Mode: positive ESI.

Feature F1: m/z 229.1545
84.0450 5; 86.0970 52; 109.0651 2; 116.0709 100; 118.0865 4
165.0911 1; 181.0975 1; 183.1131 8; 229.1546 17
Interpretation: [M+H]+ of C11H20N2O3; a weak lead is H-Ile-Pro-OH, CCC(C)C(N)C(=O)N1CCCC1C(=O)O or something close to it. Likely class: Carboxylic acids and derivatives. Confidence 0.51. tR 140 s.
Peaks:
229.1546 precursor
183.1131 C9H15N2O2+ (loss of C2H6O)
116.0709 C5H10NO2+ (loss of C6H11NO)
86.0970 C5H12N+ (loss of C6H9NO3)
84.0450 C4H6NO+ (loss of C7H15NO2)
Chance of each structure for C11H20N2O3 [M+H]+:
H-Ile-Pro-OH, CCC(C)C(N)C(=O)N1CCCC1C(=O)O (0.18)
Leucylproline, CC(C)CC(N)C(=O)N1CCCC1C(=O)O (0.14)
other (0.68)

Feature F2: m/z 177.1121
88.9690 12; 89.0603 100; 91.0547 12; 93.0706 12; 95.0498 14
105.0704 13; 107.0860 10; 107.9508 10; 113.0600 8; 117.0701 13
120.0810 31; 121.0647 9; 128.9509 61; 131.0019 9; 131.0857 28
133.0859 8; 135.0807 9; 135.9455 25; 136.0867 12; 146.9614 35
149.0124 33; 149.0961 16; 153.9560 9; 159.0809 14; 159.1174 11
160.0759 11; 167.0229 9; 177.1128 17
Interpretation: The ion at 89.0603 would be the monomer if this is a proton-bound dimer. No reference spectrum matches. Formula: undetermined. Small ions: 136.0867 C7H10N3+, 120.0810 C8H10N+, 89.0603 C4H9O2+. Often a marker: 120.0810 (phenylalanine immonium), 89.0603 (polyethylene glycol unit); isomers are possible. tR 142 s.

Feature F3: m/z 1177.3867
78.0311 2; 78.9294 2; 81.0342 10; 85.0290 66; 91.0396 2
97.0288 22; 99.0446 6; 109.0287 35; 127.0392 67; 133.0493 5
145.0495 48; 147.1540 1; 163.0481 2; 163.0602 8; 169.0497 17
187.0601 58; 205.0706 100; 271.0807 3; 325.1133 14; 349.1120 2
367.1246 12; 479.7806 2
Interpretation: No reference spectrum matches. Formula: undetermined. Small ions: 169.0497 C8H9O4+, 163.0602 C6H11O5+, 145.0495 C6H9O4+, 127.0392 C6H7O3+, 109.0287 C6H5O2+, 99.0446 C5H7O2+, 97.0288 C5H5O2+, 85.0290 C4H5O2+. tR 143 s.

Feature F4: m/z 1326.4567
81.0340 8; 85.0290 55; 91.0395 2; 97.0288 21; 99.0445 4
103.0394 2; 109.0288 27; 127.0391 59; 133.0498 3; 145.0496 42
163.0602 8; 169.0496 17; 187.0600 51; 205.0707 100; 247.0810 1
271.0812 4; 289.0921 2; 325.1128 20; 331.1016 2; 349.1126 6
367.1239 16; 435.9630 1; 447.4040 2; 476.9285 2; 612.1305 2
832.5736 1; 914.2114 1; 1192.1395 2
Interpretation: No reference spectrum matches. Formula: undetermined. Small ions: 169.0496 C8H9O4+, 163.0602 C6H11O5+, 145.0496 C6H9O4+, 127.0391 C6H7O3+, 109.0288 C6H5O2+, 97.0288 C5H5O2+, 85.0290 C4H5O2+, 81.0340 C5H5O+. tR 146 s.

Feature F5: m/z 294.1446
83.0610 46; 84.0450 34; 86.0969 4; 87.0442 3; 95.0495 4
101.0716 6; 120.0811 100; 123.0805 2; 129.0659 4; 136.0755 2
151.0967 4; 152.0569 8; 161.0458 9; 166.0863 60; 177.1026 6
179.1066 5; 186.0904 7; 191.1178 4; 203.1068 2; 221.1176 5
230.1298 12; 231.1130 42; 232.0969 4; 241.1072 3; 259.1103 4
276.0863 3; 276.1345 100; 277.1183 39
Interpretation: [M+H]+ of C14H19N3O4; a weak lead is Gln-Phe, NC(=O)CCC(N)C(=O)NC(Cc1ccccc1)C(=O)O or something close to it. Confidence 0.68. tR 147 s.
Peaks:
277.1183 C14H17N2O4+ (loss of NH3)
276.1345 C14H18N3O3+ (loss of H2O)
232.0969 C13H14NO3+ (loss of CH6N2O)
231.1130 C13H15N2O2+ (loss of CH5NO2)
230.1298 C13H16N3O+ (loss of CH2O2 + H2O)
221.1176 C13H17O3+ (loss of CH3N3O)
191.1178 C11H15N2O+ (loss of C3H5NO3)
179.1066 C11H15O2+ (loss of C3H5N3O2)
177.1026 C10H13N2O+ (loss of C4H7NO3)
166.0863 C9H12NO2+ (loss of C5H8N2O2)
120.0811 C8H10N+ (loss of C6H10N2O4)
101.0716 C4H9N2O+ (loss of C10H11NO3)
84.0450 C4H6NO+
83.0610 C4H7N2+
Chance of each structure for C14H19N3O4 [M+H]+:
Gln-Phe, NC(=O)CCC(N)C(=O)NC(Cc1ccccc1)C(=O)O (0.68)
other (0.32)

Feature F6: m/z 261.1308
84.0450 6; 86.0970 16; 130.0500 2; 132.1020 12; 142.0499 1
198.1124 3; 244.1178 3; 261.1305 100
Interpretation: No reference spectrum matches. Formula: undetermined. Small ions: 132.1020 C6H14NO2+, 86.0970 C5H12N+, 84.0450 C4H6NO+. Often a marker: 86.0970 (leucine or isoleucine immonium), 84.0450 (glutamate or glutamine fragment); isomers are possible. tR 151 s.

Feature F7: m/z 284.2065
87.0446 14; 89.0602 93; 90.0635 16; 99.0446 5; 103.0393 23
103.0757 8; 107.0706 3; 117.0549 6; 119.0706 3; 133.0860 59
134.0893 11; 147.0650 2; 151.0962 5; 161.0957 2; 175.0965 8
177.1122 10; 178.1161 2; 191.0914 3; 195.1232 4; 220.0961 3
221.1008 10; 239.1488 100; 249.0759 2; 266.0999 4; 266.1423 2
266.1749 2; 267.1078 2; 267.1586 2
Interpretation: Tentatively 3,6,9,12,15-Pentaoxaheptadecan-1-ol, CCOCCOCCOCCOCCOCCO (C12H26O6, [M+NH4]+). Confidence 0.52. tR 151 s.
Peaks:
239.1488 C10H23O6+ (loss of C2H7N)
195.1232 C8H19O5+ (loss of C4H11NO)
151.0962 C6H15O4+ (loss of C6H15NO2)
117.0549 C5H9O3+ (loss of C7H21NO3)
103.0757 C5H11O2+ (loss of C7H19NO4)
103.0393 C4H7O3+ (loss of C8H23NO3)
99.0446 C5H7O2+ (loss of C7H23NO4)
89.0602 C4H9O2+ (loss of C8H21NO4)
87.0446 C4H7O2+ (loss of C8H23NO4)
Chance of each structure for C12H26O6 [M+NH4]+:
3,6,9,12,15-Pentaoxaheptadecan-1-ol, CCOCCOCCOCCOCCOCCO (0.52)
other (0.48)

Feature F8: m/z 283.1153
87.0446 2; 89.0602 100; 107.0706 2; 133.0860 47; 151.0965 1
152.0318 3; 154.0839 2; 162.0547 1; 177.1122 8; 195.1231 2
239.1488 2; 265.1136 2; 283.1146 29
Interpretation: Ion formula probably C12H20NaO6+. Confidence 0.52. tR 154 s.
Peaks:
283.1146 precursor
177.1122 C8H17O4+ (loss of C4H3NaO2)
89.0602 C4H9O2+ (loss of C8H11NaO4)

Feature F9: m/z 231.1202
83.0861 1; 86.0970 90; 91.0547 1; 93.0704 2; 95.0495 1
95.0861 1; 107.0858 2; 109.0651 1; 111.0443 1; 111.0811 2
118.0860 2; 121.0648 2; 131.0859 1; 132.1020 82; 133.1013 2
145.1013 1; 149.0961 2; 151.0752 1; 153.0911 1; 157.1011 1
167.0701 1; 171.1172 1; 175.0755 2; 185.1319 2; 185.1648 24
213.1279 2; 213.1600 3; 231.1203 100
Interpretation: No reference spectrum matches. Formula: undetermined. Small ions: 86.0970 C5H12N+. Often a marker: 86.0970 (leucine or isoleucine immonium); isomers are possible. tR 156 s.

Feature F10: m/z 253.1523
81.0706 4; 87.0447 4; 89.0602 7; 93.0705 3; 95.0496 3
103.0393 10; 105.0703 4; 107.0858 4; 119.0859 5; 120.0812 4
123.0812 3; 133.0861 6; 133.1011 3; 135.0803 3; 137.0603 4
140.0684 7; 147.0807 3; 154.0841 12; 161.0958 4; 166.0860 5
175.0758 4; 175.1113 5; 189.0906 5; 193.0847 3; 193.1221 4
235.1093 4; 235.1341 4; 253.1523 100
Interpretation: Likely formula C11H22N2O3 ([M+Na]+, ion C11H22N2NaO3+). A better scan would help confirm this. Confidence 0.92. tR 158 s.
Peaks:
253.1523 precursor
193.0847 C9H14NaO3+ (loss of C2H8N2)
166.0860 C9H12NO2+ (loss of C2H10NNaO)
161.0958 C11H13O+ (loss of H9N2NaO2)
154.0841 C6H13NNaO2+ (loss of C5H9NO)
147.0807 C10H11O+ (loss of CH11N2NaO2)
140.0684 C5H11NNaO2+ (loss of C6H11NO)
137.0603 C8H9O2+ (loss of C3H13N2NaO)
120.0812 C8H10N+ (loss of C3H12NNaO3)
119.0859 C9H11+ (loss of C2H11N2NaO3)
107.0858 C8H11+ (loss of C3H11N2NaO3)
105.0703 C8H9+ (loss of C3H13N2NaO3)
103.0393 C4H7O3+ (loss of C7H15N2Na)
95.0496 C6H7O+ (loss of C5H15N2NaO2)
93.0705 C7H9+ (loss of C4H13N2NaO3)
87.0447 C4H7O2+ (loss of C7H15N2NaO)
81.0706 C6H9+ (loss of C5H13N2NaO3)

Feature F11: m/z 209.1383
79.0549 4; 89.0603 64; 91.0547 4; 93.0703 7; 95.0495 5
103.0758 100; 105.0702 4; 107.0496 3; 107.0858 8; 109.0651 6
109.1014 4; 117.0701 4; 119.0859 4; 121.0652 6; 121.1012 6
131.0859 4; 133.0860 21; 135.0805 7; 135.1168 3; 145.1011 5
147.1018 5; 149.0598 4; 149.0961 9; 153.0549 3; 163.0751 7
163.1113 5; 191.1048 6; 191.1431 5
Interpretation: Likely COCCOCCOCCOCCO (C9H20O5, [M+H]+). Confidence 0.79. tR 159 s.
Peaks:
147.1018 C7H15O3+ (*CCOCCOCCOC)
121.0652 C8H9O+ (loss of CH12O4)
109.0651 C7H9O+ (loss of C2H12O4)
107.0858 C8H11+ (loss of CH10O5)
105.0702 C8H9+ (loss of CH12O5)
103.0758 C5H11O2+ (*CCOCCOC)
95.0495 C6H7O+ (loss of C3H14O4)
93.0703 C7H9+ (loss of C2H12O5)
89.0603 C4H9O2+ (loss of C5H12O3)
79.0549 C6H7+ (loss of C3H14O5)
Chance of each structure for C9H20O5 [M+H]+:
COCCOCCOCCOCCO (0.79)
other (0.21)

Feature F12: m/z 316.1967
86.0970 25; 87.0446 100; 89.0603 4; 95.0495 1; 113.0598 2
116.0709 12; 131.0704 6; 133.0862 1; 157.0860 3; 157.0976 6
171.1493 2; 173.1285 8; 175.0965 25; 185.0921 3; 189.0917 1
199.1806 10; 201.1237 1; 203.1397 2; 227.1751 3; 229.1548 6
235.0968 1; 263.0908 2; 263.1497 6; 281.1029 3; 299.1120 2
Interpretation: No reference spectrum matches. Formula: undetermined. Small ions: 173.1285 C8H17N2O2+, 157.0976 C7H13N2O2+, 116.0709 C5H10NO2+, 87.0446 C4H7O2+, 86.0970 C5H12N+. Often a marker: 86.0970 (leucine or isoleucine immonium); isomers are possible. tR 161 s.

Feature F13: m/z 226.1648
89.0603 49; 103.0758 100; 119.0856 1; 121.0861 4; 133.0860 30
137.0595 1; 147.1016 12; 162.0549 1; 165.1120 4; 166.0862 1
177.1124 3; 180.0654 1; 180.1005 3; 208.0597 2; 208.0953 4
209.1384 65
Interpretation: Likely COCCOCCOCCOCCO (C9H20O5, [M+NH4]+). Likely class: Organooxygen compounds. Confidence 0.81. tR 162 s.
Peaks:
209.1384 C9H21O5+ (loss of NH3)
165.1120 C7H17O4+ (loss of C2H7NO)
147.1016 C7H15O3+ (*CCOCCOCCOC)
103.0758 C5H11O2+ (*CCOCCOC)
89.0603 C4H9O2+ (loss of C5H15NO3)
Chance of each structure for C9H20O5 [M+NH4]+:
COCCOCCOCCOCCO (0.81)
other (0.19)

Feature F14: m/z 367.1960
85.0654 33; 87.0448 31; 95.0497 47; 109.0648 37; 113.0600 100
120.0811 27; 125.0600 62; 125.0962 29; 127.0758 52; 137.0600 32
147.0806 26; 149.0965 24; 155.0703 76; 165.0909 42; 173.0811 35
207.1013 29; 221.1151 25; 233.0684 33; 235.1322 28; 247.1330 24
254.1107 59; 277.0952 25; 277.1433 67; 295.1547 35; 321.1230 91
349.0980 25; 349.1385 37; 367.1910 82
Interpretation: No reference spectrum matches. Formula: undetermined. Small ions: 173.0811 C8H13O4+, 155.0703 C8H11O3+, 149.0965 C10H13O+, 137.0600 C8H9O2+, 127.0758 C7H11O2+, 125.0962 C8H13O+, 125.0600 C7H9O2+, 120.0811 C8H10N+, 113.0600 C6H9O2+, 109.0648 C7H9O+, 95.0497 C6H7O+. Often a marker: 120.0811 (phenylalanine immonium); isomers are possible. tR 163 s.

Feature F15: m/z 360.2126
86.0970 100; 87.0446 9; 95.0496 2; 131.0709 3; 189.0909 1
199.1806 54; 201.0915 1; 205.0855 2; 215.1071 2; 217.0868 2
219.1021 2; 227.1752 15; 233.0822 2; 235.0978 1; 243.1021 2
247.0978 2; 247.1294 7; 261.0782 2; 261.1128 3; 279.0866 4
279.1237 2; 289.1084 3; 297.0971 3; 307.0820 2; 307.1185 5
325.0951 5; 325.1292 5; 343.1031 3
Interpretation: Likely formula C16H29N3O6 ([M+H]+, ion C16H30N3O6+). Confidence 0.94. tR 163 s.
Peaks:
247.1294 C10H19N2O5+ (loss of C6H11NO)
227.1752 C12H23N2O2+ (loss of C4H7NO4)
199.1806 C11H23N2O+ (loss of C5H7NO5)
87.0446 C4H7O2+
86.0970 C5H12N+
Chance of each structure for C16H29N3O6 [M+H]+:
Ile-Ile-Asp, CCC(C)C(N)C(=O)NC(C(=O)NC(CC(=O)O)C(=O)O)C(C)CC (0.11)
Ile-Leu-Asp, CCC(C)C(N)C(=O)NC(CC(C)C)C(=O)NC(CC(=O)O)C(=O)O (0.09)
Leu-Ile-Asp, CCC(C)C(NC(=O)C(N)CC(C)C)C(=O)NC(CC(=O)O)C(=O)O (0.08)
Leu-Leu-Asp, CC(C)CC(N)C(=O)NC(CC(C)C)C(=O)NC(CC(=O)O)C(=O)O (0.06)
other (0.66)

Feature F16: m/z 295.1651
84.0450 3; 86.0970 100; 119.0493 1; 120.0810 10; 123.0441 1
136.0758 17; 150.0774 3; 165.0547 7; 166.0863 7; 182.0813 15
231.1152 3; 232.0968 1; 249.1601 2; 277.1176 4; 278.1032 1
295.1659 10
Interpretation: [M+H]+ of C15H22N2O4; a weak lead is H-Leu-Tyr-OH, CC(C)CC(N)C(=O)NC(Cc1ccc(O)cc1)C(=O)O or something close to it. Confidence 0.56. tR 165 s.
Peaks:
295.1659 precursor
182.0813 C9H12NO3+ (loss of C6H11NO)
166.0863 C9H12NO2+ (loss of C6H11NO2)
165.0547 C9H9O3+ (loss of C6H14N2O)
136.0758 C8H10NO+ (loss of C7H13NO3)
120.0810 C8H10N+ (loss of C7H13NO4)
86.0970 C5H12N+
Chance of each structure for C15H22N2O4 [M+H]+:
H-Leu-Tyr-OH, CC(C)CC(N)C(=O)NC(Cc1ccc(O)cc1)C(=O)O (0.56)
Ile-Tyr, CCC(C)C(N)C(=O)NC(Cc1ccc(O)cc1)C(=O)O (0.11)
other (0.33)

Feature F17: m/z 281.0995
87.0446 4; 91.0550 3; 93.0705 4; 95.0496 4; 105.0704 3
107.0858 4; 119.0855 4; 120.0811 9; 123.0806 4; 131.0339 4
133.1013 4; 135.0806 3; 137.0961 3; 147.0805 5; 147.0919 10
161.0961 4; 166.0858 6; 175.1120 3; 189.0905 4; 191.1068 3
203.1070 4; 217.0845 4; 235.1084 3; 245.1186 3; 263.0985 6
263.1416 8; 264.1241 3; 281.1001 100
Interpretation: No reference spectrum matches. Formula: undetermined. Neutral losses: CH2O2 + H2O to 217.0845. Small ions: 147.0919 C9H11N2+, 137.0961 C9H13O+, 131.0339 C5H7O4+, 120.0811 C8H10N+, 119.0855 C9H11+, 107.0858 C8H11+, 105.0704 C8H9+, 95.0496 C6H7O+, 93.0705 C7H9+, 87.0446 C4H7O2+. Often a marker: 120.0811 (phenylalanine immonium); isomers are possible. tR 167 s.

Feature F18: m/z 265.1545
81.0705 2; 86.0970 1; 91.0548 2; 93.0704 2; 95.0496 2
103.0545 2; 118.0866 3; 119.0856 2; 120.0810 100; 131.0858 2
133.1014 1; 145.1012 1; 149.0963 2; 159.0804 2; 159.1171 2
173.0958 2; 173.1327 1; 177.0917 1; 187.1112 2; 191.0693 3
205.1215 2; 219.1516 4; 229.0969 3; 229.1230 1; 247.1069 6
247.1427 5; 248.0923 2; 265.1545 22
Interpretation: [M+H]+ of C14H20N2O3; probably Phenylalanylvaline, CC(C)C(NC(=O)C(N)Cc1ccccc1)C(=O)O or a near isomer. Confidence 0.73. tR 168 s.
Peaks:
265.1545 precursor
120.0810 C8H10N+ (loss of C6H11NO3)
Chance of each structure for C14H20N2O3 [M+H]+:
Phenylalanylvaline, CC(C)C(NC(=O)C(N)Cc1ccccc1)C(=O)O (0.73)
other (0.27)

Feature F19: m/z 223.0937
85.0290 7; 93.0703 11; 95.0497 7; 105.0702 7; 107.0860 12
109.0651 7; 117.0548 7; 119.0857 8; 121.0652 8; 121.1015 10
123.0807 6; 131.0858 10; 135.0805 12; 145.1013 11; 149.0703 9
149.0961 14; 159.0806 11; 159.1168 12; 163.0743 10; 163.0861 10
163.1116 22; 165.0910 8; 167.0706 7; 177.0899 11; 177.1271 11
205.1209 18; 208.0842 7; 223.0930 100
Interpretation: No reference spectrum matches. Formula: undetermined. Small ions: 167.0706 C9H11O3+, 117.0548 C5H9O3+, 109.0651 C7H9O+, 107.0860 C8H11+, 95.0497 C6H7O+, 93.0703 C7H9+, 85.0290 C4H5O2+. tR 168 s.

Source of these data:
Source given for the study: environmental samples
Acquired on: Q Exactive
Extract: PPL solid-phase extraction
Material: seawater dissolved organic matter
Title: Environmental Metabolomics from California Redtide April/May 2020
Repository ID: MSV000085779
